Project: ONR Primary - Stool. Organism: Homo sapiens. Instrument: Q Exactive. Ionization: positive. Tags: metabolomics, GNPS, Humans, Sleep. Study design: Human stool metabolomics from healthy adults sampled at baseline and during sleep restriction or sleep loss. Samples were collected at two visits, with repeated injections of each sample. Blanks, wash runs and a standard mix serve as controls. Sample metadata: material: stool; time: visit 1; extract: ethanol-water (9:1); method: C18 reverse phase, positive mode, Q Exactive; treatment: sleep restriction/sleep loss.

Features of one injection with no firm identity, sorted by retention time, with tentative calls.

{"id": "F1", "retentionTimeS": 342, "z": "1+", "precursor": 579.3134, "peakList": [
  {"mz": 391.2115, "intensity": 0.351, "label": "C22H31O6+"},
  {"mz": 317.1735, "intensity": 0.415, "label": "C19H25O4+"},
  {"mz": 299.1619, "intensity": 0.413, "label": "C17H24NaO3+"},
  {"mz": 227.1275, "intensity": 0.709, "label": "C12H19O4+"},
  {"mz": 189.1122, "intensity": 0.547, "label": "C9H17O4+"},
  {"mz": 165.0909, "intensity": 0.670, "label": "C10H13O2+"},
  {"mz": 153.0910, "intensity": 0.761, "label": "C9H13O2+"},
  {"mz": 151.1116, "intensity": 0.260, "label": "C10H15O+"},
  {"mz": 139.0750, "intensity": 0.294, "label": "C8H11O2+"},
  {"mz": 137.0961, "intensity": 0.838, "label": "C9H13O+"},
  {"mz": 133.1013, "intensity": 0.333, "label": "C10H13+"},
  {"mz": 125.0961, "intensity": 1.000},
  {"mz": 123.0803, "intensity": 0.222},
  {"mz": 121.1012, "intensity": 0.230},
  {"mz": 119.0859, "intensity": 0.420, "label": "C9H11+"},
  {"mz": 111.0803, "intensity": 0.223, "label": "C7H11O+"},
  {"mz": 109.1012, "intensity": 0.486, "label": "C8H13+"},
  {"mz": 109.0646, "intensity": 0.306, "label": "C7H9O+"},
  {"mz": 107.0853, "intensity": 0.423, "label": "C8H11+"},
  {"mz": 105.0699, "intensity": 0.242, "label": "C8H9+"},
  {"mz": 97.1010, "intensity": 0.618, "label": "C7H13+"},
  {"mz": 95.0854, "intensity": 0.666, "label": "C7H11+"},
  {"mz": 93.0698, "intensity": 0.479, "label": "C7H9+"},
  {"mz": 91.0540, "intensity": 0.218, "label": "C7H7+"},
  {"mz": 83.0856, "intensity": 0.374, "label": "C6H11+"},
  {"mz": 81.0700, "intensity": 0.345, "label": "C6H9+"},
  {"mz": 67.0545, "intensity": 0.394, "label": "C5H7+"},
  {"mz": 55.0547, "intensity": 0.261, "label": "C4H7+"}
]}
Tentative composition C29H48NaO10+. This ion alone may not settle the call.

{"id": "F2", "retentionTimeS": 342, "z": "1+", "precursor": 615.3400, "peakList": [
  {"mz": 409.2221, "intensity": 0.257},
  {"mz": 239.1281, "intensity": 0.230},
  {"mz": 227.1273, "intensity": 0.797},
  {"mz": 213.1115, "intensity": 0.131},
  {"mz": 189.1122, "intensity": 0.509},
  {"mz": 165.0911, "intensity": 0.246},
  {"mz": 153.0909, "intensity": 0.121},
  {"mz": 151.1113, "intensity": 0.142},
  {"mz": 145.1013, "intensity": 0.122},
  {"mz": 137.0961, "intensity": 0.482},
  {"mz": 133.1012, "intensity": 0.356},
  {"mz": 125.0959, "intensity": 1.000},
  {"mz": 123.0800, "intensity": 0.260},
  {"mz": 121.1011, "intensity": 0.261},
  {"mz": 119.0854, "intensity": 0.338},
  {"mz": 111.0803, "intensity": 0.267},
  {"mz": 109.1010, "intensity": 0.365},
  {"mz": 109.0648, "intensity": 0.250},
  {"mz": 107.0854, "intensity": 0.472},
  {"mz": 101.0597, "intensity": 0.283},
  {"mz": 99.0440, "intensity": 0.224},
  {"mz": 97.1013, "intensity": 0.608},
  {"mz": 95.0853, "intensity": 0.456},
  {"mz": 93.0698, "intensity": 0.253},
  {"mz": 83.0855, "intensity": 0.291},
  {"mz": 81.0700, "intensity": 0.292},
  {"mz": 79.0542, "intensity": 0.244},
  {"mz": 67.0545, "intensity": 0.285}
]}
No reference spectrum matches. No confident formula. Fragments with one fitting formula: 165.0911 C10H13O2+, 153.0909 C9H13O2+, 151.1113 C10H15O+, 145.1013 C11H13+, 137.0961 C9H13O+, 133.1012 C10H13+, 119.0854 C9H11+, 111.0803 C7H11O+, 109.1010 C8H13+, 109.0648 C7H9O+, 107.0854 C8H11+, 101.0597 C5H9O2+, 99.0440 C5H7O2+, 97.1013 C7H13+, 95.0853 C7H11+, 93.0698 C7H9+, 83.0855 C6H11+, 81.0700 C6H9+, 79.0542 C6H7+, 67.0545 C5H7+.

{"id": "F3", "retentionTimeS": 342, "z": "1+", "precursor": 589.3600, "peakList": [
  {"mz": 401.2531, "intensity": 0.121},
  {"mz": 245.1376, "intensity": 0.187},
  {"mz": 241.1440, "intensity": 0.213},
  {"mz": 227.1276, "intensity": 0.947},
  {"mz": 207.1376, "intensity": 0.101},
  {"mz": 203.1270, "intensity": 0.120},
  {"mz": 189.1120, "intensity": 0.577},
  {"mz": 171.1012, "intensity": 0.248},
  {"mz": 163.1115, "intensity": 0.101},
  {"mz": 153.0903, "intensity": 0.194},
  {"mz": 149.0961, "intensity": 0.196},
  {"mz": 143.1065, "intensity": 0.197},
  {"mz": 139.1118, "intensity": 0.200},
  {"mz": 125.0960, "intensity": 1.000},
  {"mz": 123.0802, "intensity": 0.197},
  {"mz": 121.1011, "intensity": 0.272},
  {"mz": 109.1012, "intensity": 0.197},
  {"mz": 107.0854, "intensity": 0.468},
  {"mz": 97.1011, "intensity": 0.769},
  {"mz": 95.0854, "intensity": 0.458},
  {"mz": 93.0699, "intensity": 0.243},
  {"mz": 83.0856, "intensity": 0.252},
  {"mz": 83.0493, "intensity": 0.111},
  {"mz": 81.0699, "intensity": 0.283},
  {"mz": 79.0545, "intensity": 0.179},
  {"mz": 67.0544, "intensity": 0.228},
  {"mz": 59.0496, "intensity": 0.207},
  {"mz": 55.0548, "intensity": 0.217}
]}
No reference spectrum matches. Candidate ion formulas, none certain: C34H50N2NaO5+ (score 0.08, explains 96%). Fragments with one fitting formula: 171.1012 C9H15O3+, 163.1115 C11H15O+, 149.0961 C10H13O+, 143.1065 C8H15O2+, 139.1118 C9H15O+, 109.1012 C8H13+, 107.0854 C8H11+, 97.1011 C7H13+, 95.0854 C7H11+, 93.0699 C7H9+, 83.0856 C6H11+, 83.0493 C5H7O+, 81.0699 C6H9+, 79.0545 C6H7+, 67.0544 C5H7+, 59.0496 C3H7O+.

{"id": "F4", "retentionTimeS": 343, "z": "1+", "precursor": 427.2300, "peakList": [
  {"mz": 427.2332, "intensity": 0.275, "label": "C20H36NaO8+ precursor"},
  {"mz": 227.1271, "intensity": 0.334, "label": "C12H19O4+"},
  {"mz": 189.1123, "intensity": 0.589, "label": "C9H17O4+"},
  {"mz": 163.1116, "intensity": 0.313, "label": "C11H15O+"},
  {"mz": 151.1115, "intensity": 0.327, "label": "C10H15O+"},
  {"mz": 145.1011, "intensity": 0.355, "label": "C11H13+"},
  {"mz": 137.0958, "intensity": 0.721, "label": "C9H13O+"},
  {"mz": 135.1167, "intensity": 0.288, "label": "C10H15+"},
  {"mz": 135.0807, "intensity": 0.326},
  {"mz": 133.1010, "intensity": 0.552, "label": "C10H13+"},
  {"mz": 127.1116, "intensity": 0.420, "label": "C8H15O+"},
  {"mz": 125.0960, "intensity": 1.000},
  {"mz": 121.1015, "intensity": 0.411},
  {"mz": 119.0856, "intensity": 0.551, "label": "C9H11+"},
  {"mz": 111.0802, "intensity": 0.434, "label": "C7H11O+"},
  {"mz": 109.1011, "intensity": 0.926, "label": "C8H13+"},
  {"mz": 109.0647, "intensity": 0.282, "label": "C7H9O+"},
  {"mz": 107.0854, "intensity": 0.645, "label": "C8H11+"},
  {"mz": 99.0438, "intensity": 0.467, "label": "C5H7O2+"},
  {"mz": 97.1010, "intensity": 0.747, "label": "C7H13+"},
  {"mz": 95.0853, "intensity": 0.853, "label": "C7H11+"},
  {"mz": 93.0698, "intensity": 0.646, "label": "C7H9+"},
  {"mz": 83.0855, "intensity": 0.598, "label": "C6H11+"},
  {"mz": 81.0700, "intensity": 0.717, "label": "C6H9+"},
  {"mz": 79.0542, "intensity": 0.343, "label": "C6H7+"},
  {"mz": 69.0701, "intensity": 0.288, "label": "C5H9+"},
  {"mz": 67.0544, "intensity": 0.553, "label": "C5H7+"},
  {"mz": 57.0703, "intensity": 0.506, "label": "C4H9+"}
]}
Tentative composition C20H36NaO8+. This ion alone may not settle the call.

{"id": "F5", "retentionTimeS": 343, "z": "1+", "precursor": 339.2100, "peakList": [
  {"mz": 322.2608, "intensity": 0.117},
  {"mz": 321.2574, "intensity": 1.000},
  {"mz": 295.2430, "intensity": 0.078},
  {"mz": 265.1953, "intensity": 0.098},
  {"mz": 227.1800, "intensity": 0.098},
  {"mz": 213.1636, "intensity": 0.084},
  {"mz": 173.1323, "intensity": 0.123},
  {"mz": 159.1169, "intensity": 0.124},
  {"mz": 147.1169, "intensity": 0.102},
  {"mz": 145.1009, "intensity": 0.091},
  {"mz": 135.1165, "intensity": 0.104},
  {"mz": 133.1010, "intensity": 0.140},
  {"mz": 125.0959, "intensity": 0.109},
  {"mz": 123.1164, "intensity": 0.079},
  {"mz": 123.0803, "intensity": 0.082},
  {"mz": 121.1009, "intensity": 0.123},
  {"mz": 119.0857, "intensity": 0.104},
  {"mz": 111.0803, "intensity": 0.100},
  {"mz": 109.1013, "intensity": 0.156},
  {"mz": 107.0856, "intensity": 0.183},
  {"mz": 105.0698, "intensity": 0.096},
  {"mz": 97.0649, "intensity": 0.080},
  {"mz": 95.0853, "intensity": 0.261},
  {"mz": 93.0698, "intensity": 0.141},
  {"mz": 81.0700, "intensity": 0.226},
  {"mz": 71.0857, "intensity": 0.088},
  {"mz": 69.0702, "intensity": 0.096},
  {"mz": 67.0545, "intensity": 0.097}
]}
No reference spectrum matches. No confident formula. Fragments with one fitting formula: 173.1323 C13H17+, 159.1169 C12H15+, 147.1169 C11H15+, 145.1009 C11H13+, 135.1165 C10H15+, 133.1010 C10H13+, 123.1164 C9H15+, 119.0857 C9H11+, 111.0803 C7H11O+, 109.1013 C8H13+, 107.0856 C8H11+, 105.0698 C8H9+, 97.0649 C6H9O+, 95.0853 C7H11+, 93.0698 C7H9+, 81.0700 C6H9+, 71.0857 C5H11+, 69.0702 C5H9+, 67.0545 C5H7+.

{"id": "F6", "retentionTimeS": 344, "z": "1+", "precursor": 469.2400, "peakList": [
  {"mz": 469.2385, "intensity": 0.347, "label": "C24H37O9+ precursor"},
  {"mz": 227.1285, "intensity": 0.282, "label": "C12H19O4+"},
  {"mz": 189.1120, "intensity": 0.551, "label": "C9H17O4+"},
  {"mz": 179.1063, "intensity": 0.157, "label": "C11H15O2+"},
  {"mz": 161.0961, "intensity": 0.270, "label": "C11H13O+"},
  {"mz": 153.0911, "intensity": 0.238, "label": "C9H13O2+"},
  {"mz": 151.1114, "intensity": 0.185, "label": "C10H15O+"},
  {"mz": 149.0960, "intensity": 0.202, "label": "C10H13O+"},
  {"mz": 135.0804, "intensity": 0.250},
  {"mz": 133.1010, "intensity": 0.581, "label": "C10H13+"},
  {"mz": 125.0960, "intensity": 1.000},
  {"mz": 121.1010, "intensity": 0.165},
  {"mz": 119.0854, "intensity": 0.196, "label": "C9H11+"},
  {"mz": 111.0803, "intensity": 0.188, "label": "C7H11O+"},
  {"mz": 109.1009, "intensity": 0.264, "label": "C8H13+"},
  {"mz": 107.0854, "intensity": 0.443, "label": "C8H11+"},
  {"mz": 105.0696, "intensity": 0.181, "label": "C8H9+"},
  {"mz": 97.1011, "intensity": 0.842, "label": "C7H13+"},
  {"mz": 95.0852, "intensity": 0.321, "label": "C7H11+"},
  {"mz": 93.0699, "intensity": 0.384, "label": "C7H9+"},
  {"mz": 91.0543, "intensity": 0.164, "label": "C7H7+"},
  {"mz": 83.0854, "intensity": 0.447, "label": "C6H11+"},
  {"mz": 81.0699, "intensity": 0.387, "label": "C6H9+"},
  {"mz": 79.0542, "intensity": 0.229, "label": "C6H7+"},
  {"mz": 71.0494, "intensity": 0.168, "label": "C4H7O+"},
  {"mz": 69.0701, "intensity": 0.219, "label": "C5H9+"},
  {"mz": 67.0545, "intensity": 0.287, "label": "C5H7+"},
  {"mz": 55.0547, "intensity": 0.342, "label": "C4H7+"}
]}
Tentative composition C24H37O9+.

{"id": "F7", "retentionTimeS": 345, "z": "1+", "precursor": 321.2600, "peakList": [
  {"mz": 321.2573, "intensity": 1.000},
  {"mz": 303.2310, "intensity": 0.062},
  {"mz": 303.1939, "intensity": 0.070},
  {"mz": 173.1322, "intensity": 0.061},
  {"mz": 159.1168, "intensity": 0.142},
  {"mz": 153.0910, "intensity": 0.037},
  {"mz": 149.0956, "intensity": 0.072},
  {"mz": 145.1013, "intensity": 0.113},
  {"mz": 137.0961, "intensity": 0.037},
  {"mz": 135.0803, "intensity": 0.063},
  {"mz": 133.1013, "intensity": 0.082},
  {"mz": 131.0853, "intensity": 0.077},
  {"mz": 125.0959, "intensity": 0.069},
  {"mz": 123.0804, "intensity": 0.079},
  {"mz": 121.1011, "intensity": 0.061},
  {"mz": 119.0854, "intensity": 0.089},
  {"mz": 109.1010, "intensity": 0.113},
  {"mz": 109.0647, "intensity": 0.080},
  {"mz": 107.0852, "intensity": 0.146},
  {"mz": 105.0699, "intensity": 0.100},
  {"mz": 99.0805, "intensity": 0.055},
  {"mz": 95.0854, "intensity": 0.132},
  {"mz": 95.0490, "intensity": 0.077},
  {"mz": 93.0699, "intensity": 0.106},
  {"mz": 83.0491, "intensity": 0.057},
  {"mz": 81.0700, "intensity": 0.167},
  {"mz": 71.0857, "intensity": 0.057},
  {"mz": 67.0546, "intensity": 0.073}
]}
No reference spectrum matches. No confident formula. Fragments with one fitting formula: 133.1013 C10H13+, 119.0854 C9H11+, 109.1010 C8H13+, 109.0647 C7H9O+, 107.0852 C8H11+, 105.0699 C8H9+, 99.0805 C6H11O+, 95.0854 C7H11+, 95.0490 C6H7O+, 93.0699 C7H9+, 83.0491 C5H7O+, 81.0700 C6H9+, 71.0857 C5H11+, 67.0546 C5H7+.

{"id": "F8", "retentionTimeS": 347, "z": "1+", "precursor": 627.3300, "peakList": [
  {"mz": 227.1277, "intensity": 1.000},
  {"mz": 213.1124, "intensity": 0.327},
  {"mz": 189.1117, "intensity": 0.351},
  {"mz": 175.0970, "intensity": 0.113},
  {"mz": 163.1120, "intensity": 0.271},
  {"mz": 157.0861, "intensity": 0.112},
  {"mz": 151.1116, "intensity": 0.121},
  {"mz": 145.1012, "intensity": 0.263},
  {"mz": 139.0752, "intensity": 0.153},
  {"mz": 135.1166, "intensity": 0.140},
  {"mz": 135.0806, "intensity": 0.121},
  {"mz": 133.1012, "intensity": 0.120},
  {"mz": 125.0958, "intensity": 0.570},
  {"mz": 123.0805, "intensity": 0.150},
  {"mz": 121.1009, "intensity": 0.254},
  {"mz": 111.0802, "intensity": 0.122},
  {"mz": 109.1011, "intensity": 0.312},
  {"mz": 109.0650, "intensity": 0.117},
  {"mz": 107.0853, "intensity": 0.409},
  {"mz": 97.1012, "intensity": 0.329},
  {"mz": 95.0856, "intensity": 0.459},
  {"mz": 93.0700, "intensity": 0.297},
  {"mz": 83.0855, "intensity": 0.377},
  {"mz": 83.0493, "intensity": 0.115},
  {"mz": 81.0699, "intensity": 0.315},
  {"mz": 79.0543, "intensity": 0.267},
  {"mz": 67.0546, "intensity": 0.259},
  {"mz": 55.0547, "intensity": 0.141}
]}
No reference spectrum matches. Candidate ion formulas, none certain: C39H47O7+ (score 0.64, explains 100%). Top candidate: [M+H]+ of C39H46O7. Assuming C39H47O7+: fragments: 227.1277 C12H19O4+, 213.1124 C11H17O4+, 189.1117 C9H17O4+, 175.0970 C8H15O4+, 163.1120 C11H15O+, 157.0861 C8H13O3+, 151.1116 C10H15O+, 145.1012 C11H13+, 139.0752 C8H11O2+, 135.1166 C10H15+, 133.1012 C10H13+, 111.0802 C7H11O+, 109.1011 C8H13+, 109.0650 C7H9O+, 107.0853 C8H11+, 97.1012 C7H13+, 95.0856 C7H11+, 93.0700 C7H9+, 83.0855 C6H11+, 83.0493 C5H7O+, 81.0699 C6H9+, 79.0543 C6H7+, 67.0546 C5H7+, 55.0547 C4H7+.
